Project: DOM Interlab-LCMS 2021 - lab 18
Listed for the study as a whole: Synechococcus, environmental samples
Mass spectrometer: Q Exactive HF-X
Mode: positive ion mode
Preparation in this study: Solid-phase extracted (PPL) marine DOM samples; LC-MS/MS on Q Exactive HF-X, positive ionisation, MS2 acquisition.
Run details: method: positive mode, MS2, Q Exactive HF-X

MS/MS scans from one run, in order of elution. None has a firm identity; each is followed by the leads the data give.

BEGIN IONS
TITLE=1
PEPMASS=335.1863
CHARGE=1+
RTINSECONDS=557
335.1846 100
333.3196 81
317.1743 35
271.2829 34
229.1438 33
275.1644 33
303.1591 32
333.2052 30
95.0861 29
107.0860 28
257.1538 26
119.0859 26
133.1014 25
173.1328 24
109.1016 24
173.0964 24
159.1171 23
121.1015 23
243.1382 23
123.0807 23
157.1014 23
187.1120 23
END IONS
Likely formula C19H26O5 ([M+H]+, ion C19H27O5+).
Fragment ions: 95.0861 C7H11+; 107.0860 C8H11+; 109.1016 C8H13+; 119.0859 C9H11+; 121.1015 C9H13+; 123.0807 C8H11O+; 133.1014 C10H13+; 157.1014 C12H13+; 159.1171 C12H15+; 173.0964 C12H13O+; 173.1328 C13H17+; 187.1120 C13H15O+; 229.1438 C12H21O4+; 243.1382 C16H19O2+ (C3H8O3 lost); 257.1538 C17H21O2+ (C2H6O3 lost); 275.1644 C17H23O3+ (C2H4O2 lost); 303.1591 C18H23O4+ (CH4O lost); 317.1743 C19H25O4+ (H2O lost); 335.1846 C19H27O5+ precursor

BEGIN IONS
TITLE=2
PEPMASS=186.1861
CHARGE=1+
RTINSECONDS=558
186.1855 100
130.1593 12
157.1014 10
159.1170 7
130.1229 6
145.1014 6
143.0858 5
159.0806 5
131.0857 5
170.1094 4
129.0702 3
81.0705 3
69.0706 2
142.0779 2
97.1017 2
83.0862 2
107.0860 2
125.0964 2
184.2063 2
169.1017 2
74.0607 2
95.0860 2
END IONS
Tentative composition C11H24NO+.

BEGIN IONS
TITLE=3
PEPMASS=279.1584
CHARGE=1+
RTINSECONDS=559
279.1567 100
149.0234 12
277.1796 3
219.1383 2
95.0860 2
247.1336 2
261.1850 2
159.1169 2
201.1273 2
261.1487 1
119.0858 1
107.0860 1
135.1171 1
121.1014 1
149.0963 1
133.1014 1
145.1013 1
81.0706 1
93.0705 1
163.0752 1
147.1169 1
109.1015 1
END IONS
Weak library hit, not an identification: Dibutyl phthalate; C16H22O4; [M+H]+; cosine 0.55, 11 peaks. Formula candidates: C10H24N4O3P+ (89% of fragment height). Neutral losses: H2O to 261.1487. Fragments with one fitting formula: 159.1169 C12H15+, 147.1169 C11H15+, 145.1013 C11H13+, 135.1171 C10H15+, 133.1014 C10H13+, 121.1014 C9H13+, 119.0858 C9H11+, 109.1015 C8H13+, 107.0860 C8H11+, 95.0860 C7H11+, 93.0705 C7H9+, 81.0706 C6H9+.

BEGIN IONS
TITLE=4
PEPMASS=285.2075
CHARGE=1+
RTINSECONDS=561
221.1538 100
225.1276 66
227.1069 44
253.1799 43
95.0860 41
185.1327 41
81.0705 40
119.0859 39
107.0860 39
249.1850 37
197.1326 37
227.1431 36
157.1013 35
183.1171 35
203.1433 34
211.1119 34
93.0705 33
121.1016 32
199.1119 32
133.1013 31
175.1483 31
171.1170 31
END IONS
Tentative composition C16H29O4+.
Fragment ions: 81.0705 C6H9+; 93.0705 C7H9+; 95.0860 C7H11+; 107.0860 C8H11+; 119.0859 C9H11+; 121.1016 C9H13+; 133.1013 C10H13+; 171.1170 C13H15+; 175.1483 C13H19+; 183.1171 C14H15+; 185.1327 C14H17+; 197.1326 C15H17+ (CH12O4 lost); 203.1433 C14H19O+ (C2H10O3 lost); 221.1538 C14H21O2+ (C2H8O2 lost); 249.1850 C16H25O2+ (2 H2O lost); 253.1799 C15H25O3+ (CH4O lost)
Ranked candidates for C16H28O4 [M+H]+: methyl 4-[4-(4-methoxy-4-oxobutyl)cyclohexyl]butanoate, COC(=O)CCCC1CCC(CCCC(=O)OC)CC1 (18%); dimethyl tetradec-2-enedioate, COC(=O)C=CCCCCCCCCCCC(=O)OC (6%); dimethyl 2-(4-pentylcyclohexyl)propanedioate, CCCCCC1CCC(C(C(=O)OC)C(=O)OC)CC1 (3%); other (73%)

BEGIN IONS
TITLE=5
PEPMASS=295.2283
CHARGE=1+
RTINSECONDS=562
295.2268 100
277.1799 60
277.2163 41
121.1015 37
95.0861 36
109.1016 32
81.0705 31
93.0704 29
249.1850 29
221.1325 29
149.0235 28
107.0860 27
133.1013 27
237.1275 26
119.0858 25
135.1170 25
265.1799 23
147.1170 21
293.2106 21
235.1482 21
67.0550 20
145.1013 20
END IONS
Likely formula C18H30O3 ([M+H]+, ion C18H31O3+).
Fragment ions: 67.0550 C5H7+; 81.0705 C6H9+; 93.0704 C7H9+; 95.0861 C7H11+; 107.0860 C8H11+; 109.1016 C8H13+; 119.0858 C9H11+; 121.1015 C9H13+; 133.1013 C10H13+; 135.1170 C10H15+; 145.1013 C11H13+; 147.1170 C11H15+; 249.1850 C16H25O2+ (C2H6O lost); 265.1799 C16H25O3+ (C2H6 lost); 277.2163 C18H29O2+ (H2O lost); 295.2268 C18H31O3+ precursor

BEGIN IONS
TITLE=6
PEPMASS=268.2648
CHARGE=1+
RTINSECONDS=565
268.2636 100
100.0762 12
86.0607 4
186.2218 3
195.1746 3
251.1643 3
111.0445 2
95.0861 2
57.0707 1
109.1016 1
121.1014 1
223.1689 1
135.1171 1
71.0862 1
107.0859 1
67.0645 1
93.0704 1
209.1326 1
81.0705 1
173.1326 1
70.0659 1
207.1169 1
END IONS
Likely formula C17H33NO ([M+H]+, ion C17H34NO+).
Fragment ions: 57.0707 C4H9+; 70.0659 C4H8N+; 71.0862 C5H11+; 81.0705 C6H9+; 86.0607 C4H8NO+; 93.0704 C7H9+; 95.0861 C7H11+; 100.0762 C5H10NO+; 107.0859 C8H11+; 109.1016 C8H13+; 121.1014 C9H13+; 135.1171 C10H15+; 186.2218 C12H28N+ (C5H6O lost); 195.1746 C13H23O+ (C4H11N lost); 268.2636 C17H34NO+ precursor

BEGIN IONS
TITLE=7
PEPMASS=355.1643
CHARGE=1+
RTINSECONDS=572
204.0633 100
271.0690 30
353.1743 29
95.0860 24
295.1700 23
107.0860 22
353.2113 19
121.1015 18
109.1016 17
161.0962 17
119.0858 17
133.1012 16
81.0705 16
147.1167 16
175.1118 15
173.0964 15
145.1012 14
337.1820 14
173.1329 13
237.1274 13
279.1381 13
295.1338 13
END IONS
[M+Na]+ of C18H24N2O4, probably Isoxaben, CCC(C)(CC)c1cc(NC(=O)c2c(OC)cccc2OC)on1. Class: Benzene and substituted derivatives. This scan alone may not settle the call.
Fragment ions: 81.0705 C6H9+; 95.0860 C7H11+; 107.0860 C8H11+; 109.1016 C8H13+; 119.0858 C9H11+; 121.1015 C9H13+; 133.1012 C10H13+; 145.1012 C11H13+; 147.1167 C11H15+; 161.0962 C11H13O+; 173.0964 C12H13O+; 173.1329 C13H17+; 175.1118 C12H15O+; 204.0633 C9H11NNaO3+; 237.1274 C17H17O+; 271.0690 C12H12N2NaO4+ (C6H12 lost)
Ranked candidates for C18H24N2O4 [M+Na]+: Isoxaben, CCC(C)(CC)c1cc(NC(=O)c2c(OC)cccc2OC)on1 (86%); other (14%)

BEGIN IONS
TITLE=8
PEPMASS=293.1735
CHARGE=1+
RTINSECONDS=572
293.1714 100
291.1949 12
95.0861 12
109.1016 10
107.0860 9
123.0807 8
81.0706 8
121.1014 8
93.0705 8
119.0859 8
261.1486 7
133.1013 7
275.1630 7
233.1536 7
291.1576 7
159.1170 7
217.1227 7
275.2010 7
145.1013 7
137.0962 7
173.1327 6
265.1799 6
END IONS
The ion is C15H26NaO4+. This ion alone may not settle the call.
Fragment ions: 81.0706 C6H9+; 93.0705 C7H9+; 95.0861 C7H11+; 107.0860 C8H11+; 109.1016 C8H13+; 119.0859 C9H11+; 121.1014 C9H13+; 123.0807 C8H11O+; 133.1013 C10H13+; 137.0962 C9H13O+; 145.1013 C11H13+; 159.1170 C12H15+; 173.1327 C13H17+; 233.1536 C15H21O2+ (H5NaO2 lost); 275.1630 C15H24NaO3+ (H2O lost); 293.1714 C15H26NaO4+ precursor

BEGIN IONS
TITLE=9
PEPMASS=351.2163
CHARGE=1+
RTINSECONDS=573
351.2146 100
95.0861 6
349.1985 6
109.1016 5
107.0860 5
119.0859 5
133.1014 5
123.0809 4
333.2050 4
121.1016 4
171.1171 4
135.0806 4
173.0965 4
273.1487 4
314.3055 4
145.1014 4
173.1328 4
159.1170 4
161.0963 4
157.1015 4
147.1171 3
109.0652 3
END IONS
Tentative composition C18H32NaO5+. This ion alone may not settle the call.
Fragment ions: 95.0861 C7H11+; 107.0860 C8H11+; 109.0652 C7H9O+; 109.1016 C8H13+; 119.0859 C9H11+; 121.1016 C9H13+; 123.0809 C8H11O+; 133.1014 C10H13+; 135.0806 C9H11O+; 145.1014 C11H13+; 147.1171 C11H15+; 157.1015 C12H13+; 159.1170 C12H15+; 161.0963 C11H13O+; 171.1171 C13H15+; 173.0965 C12H13O+; 173.1328 C13H17+; 333.2050 C18H30NaO4+ (H2O lost); 351.2146 C18H32NaO5+ precursor

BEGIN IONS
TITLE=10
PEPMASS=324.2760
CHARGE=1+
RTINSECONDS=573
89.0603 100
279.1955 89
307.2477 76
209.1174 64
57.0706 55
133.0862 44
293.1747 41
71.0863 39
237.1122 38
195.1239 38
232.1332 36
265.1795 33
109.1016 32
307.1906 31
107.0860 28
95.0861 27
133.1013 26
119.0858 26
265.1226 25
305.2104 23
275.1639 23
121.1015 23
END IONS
Tentative composition C16H38NO5+.
Fragment ions: 57.0706 C4H9+; 71.0863 C5H11+; 89.0603 C4H9O2+; 95.0861 C7H11+; 107.0860 C8H11+; 109.1016 C8H13+; 119.0858 C9H11+; 121.1015 C9H13+; 133.0862 C6H13O3+; 133.1013 C10H13+; 195.1239 C8H19O5+; 307.2477 C16H35O5+ (NH3 lost)
Ranked candidates for C16H34O5 [M+NH4]+: CCCCCCCCOCCOCCOCCOCCO (46%); other (54%)

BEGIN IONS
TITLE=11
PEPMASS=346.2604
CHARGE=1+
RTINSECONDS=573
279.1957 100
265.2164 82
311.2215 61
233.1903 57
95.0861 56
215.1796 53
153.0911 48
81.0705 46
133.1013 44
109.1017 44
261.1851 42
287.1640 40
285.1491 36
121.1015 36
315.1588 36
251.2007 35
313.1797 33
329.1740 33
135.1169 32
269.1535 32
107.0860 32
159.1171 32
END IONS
Tentative composition C18H36NO5+.
Fragment ions: 81.0705 C6H9+; 95.0861 C7H11+; 107.0860 C8H11+; 109.1017 C8H13+; 121.1015 C9H13+; 133.1013 C10H13+; 135.1169 C10H15+; 153.0911 C9H13O2+; 159.1171 C12H15+; 215.1796 C16H23+; 233.1903 C16H25O+; 251.2007 C16H27O2+ (C2H9NO3 lost); 261.1851 C17H25O2+ (CH11NO3 lost); 265.2164 C17H29O2+ (CH7NO3 lost); 279.1957 C17H27O3+ (CH9NO2 lost); 311.2215 C18H31O4+ (H2O + NH3 lost)

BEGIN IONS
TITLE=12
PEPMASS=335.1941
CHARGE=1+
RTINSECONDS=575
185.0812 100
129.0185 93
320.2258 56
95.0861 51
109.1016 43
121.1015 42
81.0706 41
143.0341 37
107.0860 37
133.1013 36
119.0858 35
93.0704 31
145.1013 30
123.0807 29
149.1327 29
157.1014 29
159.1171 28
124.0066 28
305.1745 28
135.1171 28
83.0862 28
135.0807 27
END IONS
Fragments with one fitting formula: 149.1327 C11H17+, 135.1171 C10H15+, 133.1013 C10H13+, 121.1015 C9H13+, 119.0858 C9H11+, 109.1016 C8H13+, 107.0860 C8H11+, 95.0861 C7H11+, 93.0704 C7H9+, 83.0862 C6H11+, 81.0706 C6H9+.

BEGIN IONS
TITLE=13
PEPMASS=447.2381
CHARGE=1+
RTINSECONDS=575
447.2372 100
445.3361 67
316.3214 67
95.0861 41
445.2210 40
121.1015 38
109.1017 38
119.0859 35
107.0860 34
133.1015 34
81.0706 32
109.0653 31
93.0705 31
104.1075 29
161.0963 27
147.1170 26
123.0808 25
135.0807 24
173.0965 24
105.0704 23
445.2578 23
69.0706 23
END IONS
Tentative composition C25H35O7+.
Fragment ions: 69.0706 C5H9+; 81.0706 C6H9+; 93.0705 C7H9+; 95.0861 C7H11+; 105.0704 C8H9+; 107.0860 C8H11+; 109.0653 C7H9O+; 109.1017 C8H13+; 119.0859 C9H11+; 121.1015 C9H13+; 123.0808 C8H11O+; 133.1015 C10H13+; 135.0807 C9H11O+; 147.1170 C11H15+; 161.0963 C11H13O+; 173.0965 C12H13O+; 447.2372 C25H35O7+ precursor

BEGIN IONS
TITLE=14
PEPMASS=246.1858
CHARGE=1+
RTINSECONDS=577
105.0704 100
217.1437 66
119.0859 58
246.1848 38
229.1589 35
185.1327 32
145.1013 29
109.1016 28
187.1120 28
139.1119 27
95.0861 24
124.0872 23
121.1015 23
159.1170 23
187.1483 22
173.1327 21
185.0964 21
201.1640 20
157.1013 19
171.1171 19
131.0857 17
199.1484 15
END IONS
Tentative composition C16H24NO+.
Fragment ions: 95.0861 C7H11+; 105.0704 C8H9+; 109.1016 C8H13+; 119.0859 C9H11+; 121.1015 C9H13+; 131.0857 C10H11+; 139.1119 C9H15O+; 145.1013 C11H13+; 157.1013 C12H13+ (C4H11NO lost); 159.1170 C12H15+ (C4H9NO lost); 171.1171 C13H15+ (C3H9NO lost); 173.1327 C13H17+ (C3H7NO lost); 185.1327 C14H17+ (C2H7NO lost); 187.1120 C13H15O+ (C3H9N lost); 187.1483 C14H19+ (C2H5NO lost); 199.1484 C15H19+ (CH5NO lost); 201.1640 C15H21+ (CH3NO lost); 229.1589 C16H21O+ (NH3 lost); 246.1848 C16H24NO+ precursor

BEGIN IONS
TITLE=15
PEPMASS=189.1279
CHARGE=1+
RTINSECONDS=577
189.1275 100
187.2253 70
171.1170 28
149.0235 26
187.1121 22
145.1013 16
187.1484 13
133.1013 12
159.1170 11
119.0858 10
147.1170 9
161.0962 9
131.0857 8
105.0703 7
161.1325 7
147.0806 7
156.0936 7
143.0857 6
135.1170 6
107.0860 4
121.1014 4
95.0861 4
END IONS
The ion is C13H17O+.

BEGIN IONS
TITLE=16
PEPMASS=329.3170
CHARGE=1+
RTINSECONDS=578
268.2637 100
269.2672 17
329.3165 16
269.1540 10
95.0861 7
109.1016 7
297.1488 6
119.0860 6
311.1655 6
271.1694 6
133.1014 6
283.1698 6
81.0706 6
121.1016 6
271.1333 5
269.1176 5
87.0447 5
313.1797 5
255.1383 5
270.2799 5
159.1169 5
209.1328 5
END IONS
Likely formula C19H40N2O2 ([M+H]+, ion C19H41N2O2+).
Fragment ions: 81.0706 C6H9+; 87.0447 C4H7O2+; 95.0861 C7H11+; 109.1016 C8H13+; 119.0860 C9H11+; 121.1016 C9H13+; 133.1014 C10H13+; 159.1169 C12H15+; 268.2637 C17H34NO+ (C2H7NO lost); 270.2799 C17H36NO+ (C2H5NO lost); 329.3165 C19H41N2O2+ precursor
Ranked candidates for C19H40N2O2 [M+H]+: N,N-dimethyl-3-(tetradecanoylamino)propan-1-amine oxide, CCCCCCCCCCCCCC(=O)NCCC[N+](C)(C)[O-] (37%); other (63%)

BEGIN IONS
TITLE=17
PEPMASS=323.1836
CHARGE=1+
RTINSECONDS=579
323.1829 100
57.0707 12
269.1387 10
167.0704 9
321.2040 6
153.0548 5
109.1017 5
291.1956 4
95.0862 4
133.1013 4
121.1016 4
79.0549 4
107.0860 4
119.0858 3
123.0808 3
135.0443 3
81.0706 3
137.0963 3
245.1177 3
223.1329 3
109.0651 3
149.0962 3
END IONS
Likely formula C16H28O5 ([M+Na]+, ion C16H28NaO5+). This ion alone may not settle the call.
Fragment ions: 57.0707 C4H9+; 79.0549 C6H7+; 81.0706 C6H9+; 95.0862 C7H11+; 107.0860 C8H11+; 109.0651 C7H9O+; 109.1017 C8H13+; 119.0858 C9H11+; 121.1016 C9H13+; 123.0808 C8H11O+; 133.1013 C10H13+; 135.0443 C8H7O2+; 137.0963 C9H13O+; 149.0962 C10H13O+; 153.0548 C8H9O3+; 167.0704 C9H11O3+; 223.1329 C13H19O3+; 323.1829 C16H28NaO5+ precursor

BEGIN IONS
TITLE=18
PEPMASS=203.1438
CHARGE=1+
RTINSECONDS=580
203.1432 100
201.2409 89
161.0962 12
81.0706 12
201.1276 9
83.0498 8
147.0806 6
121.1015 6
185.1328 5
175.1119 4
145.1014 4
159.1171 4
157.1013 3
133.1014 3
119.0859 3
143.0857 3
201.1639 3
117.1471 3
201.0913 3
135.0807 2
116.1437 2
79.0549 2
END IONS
Tentative composition C14H19O+.

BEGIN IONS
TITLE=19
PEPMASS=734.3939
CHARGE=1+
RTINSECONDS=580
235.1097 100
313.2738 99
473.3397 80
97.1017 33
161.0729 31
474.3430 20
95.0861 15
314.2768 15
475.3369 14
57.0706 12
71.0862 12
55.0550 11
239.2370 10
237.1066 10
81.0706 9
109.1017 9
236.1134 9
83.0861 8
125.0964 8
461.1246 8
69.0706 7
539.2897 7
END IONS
Fragments with one fitting formula: 109.1017 C8H13+, 97.1017 C7H13+, 95.0861 C7H11+, 83.0861 C6H11+, 81.0706 C6H9+, 71.0862 C5H11+, 69.0706 C5H9+, 57.0706 C4H9+, 55.0550 C4H7+.

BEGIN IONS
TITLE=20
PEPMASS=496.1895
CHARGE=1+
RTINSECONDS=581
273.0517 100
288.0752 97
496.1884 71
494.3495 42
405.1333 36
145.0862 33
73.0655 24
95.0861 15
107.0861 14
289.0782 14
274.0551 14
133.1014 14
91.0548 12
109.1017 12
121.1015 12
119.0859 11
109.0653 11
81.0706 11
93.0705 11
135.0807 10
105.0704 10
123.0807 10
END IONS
Fragments with one fitting formula: 133.1014 C10H13+, 121.1015 C9H13+, 119.0859 C9H11+, 109.1017 C8H13+, 109.0653 C7H9O+, 107.0861 C8H11+, 105.0704 C8H9+, 95.0861 C7H11+, 93.0705 C7H9+, 91.0548 C7H7+, 81.0706 C6H9+, 73.0655 C4H9O+.

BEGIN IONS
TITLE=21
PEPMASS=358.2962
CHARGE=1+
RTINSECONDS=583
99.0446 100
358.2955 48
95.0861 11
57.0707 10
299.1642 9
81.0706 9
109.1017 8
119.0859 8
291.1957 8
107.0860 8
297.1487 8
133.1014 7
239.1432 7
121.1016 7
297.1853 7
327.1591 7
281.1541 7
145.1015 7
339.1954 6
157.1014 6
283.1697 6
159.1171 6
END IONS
Tentative composition C20H40NO4+.
Fragment ions: 57.0707 C4H9+; 81.0706 C6H9+; 95.0861 C7H11+; 99.0446 C5H7O2+; 107.0860 C8H11+; 109.1017 C8H13+; 119.0859 C9H11+; 121.1016 C9H13+; 133.1014 C10H13+; 145.1015 C11H13+; 157.1014 C12H13+; 159.1171 C12H15+; 358.2955 C20H40NO4+ precursor

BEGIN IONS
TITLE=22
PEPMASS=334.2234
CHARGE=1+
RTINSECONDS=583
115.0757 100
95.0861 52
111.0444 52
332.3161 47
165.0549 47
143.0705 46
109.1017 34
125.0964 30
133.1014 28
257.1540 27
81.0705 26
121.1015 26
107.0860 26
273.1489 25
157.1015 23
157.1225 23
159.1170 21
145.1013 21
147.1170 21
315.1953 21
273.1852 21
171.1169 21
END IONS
Tentative composition C16H32NO6+. The call may need more than this one scan.
Fragment ions: 81.0705 C6H9+; 95.0861 C7H11+; 107.0860 C8H11+; 109.1017 C8H13+; 111.0444 C6H7O2+; 115.0757 C6H11O2+; 121.1015 C9H13+; 125.0964 C8H13O+; 133.1014 C10H13+; 143.0705 C7H11O3+; 145.1013 C11H13+; 147.1170 C11H15+; 157.1015 C12H13+; 157.1225 C9H17O2+; 159.1170 C12H15+; 165.0549 C9H9O3+; 171.1169 C13H15+
